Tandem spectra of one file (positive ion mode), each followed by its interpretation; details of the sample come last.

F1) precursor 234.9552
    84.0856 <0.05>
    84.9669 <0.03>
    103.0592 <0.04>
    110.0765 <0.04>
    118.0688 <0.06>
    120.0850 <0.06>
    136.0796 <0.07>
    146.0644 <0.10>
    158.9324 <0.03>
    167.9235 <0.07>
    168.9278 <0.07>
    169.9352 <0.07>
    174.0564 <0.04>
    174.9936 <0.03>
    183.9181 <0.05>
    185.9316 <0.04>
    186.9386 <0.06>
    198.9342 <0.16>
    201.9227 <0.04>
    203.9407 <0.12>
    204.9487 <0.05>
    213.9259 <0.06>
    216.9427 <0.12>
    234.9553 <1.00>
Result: Likely inorganic or metal-containing ion. This scan alone may not settle the call. Eluted at 59 s.

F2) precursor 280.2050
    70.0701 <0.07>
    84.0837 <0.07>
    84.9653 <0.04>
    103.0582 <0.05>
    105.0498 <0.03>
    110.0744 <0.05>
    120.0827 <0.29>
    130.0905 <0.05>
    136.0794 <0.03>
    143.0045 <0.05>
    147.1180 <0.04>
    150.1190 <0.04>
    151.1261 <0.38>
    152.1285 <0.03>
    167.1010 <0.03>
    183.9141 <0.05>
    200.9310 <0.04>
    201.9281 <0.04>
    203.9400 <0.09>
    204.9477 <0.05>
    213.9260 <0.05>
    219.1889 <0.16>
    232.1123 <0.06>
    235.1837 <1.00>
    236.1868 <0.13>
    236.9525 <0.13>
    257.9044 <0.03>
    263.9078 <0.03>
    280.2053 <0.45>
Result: Mass differences fit CH3NO to 235.1837. Peaks explained: 235.1837 C14H23N2O+, 120.0827 C8H10N+. Tentative composition C15H26N3O2+. Eluted at 62 s.

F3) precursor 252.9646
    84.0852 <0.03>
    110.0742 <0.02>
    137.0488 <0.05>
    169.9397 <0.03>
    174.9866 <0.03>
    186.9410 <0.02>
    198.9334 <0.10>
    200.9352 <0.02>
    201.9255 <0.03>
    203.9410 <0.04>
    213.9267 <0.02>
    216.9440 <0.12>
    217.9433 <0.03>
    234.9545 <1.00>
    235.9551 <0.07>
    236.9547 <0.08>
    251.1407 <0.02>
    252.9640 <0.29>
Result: Likely inorganic or metal-containing ion. Eluted at 63 s.

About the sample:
Instrument: impact
Preparation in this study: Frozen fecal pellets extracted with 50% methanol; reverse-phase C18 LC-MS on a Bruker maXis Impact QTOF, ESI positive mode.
Run details: method: LC-MS C18 positive ESI, maXis Impact; run type: pooled QC
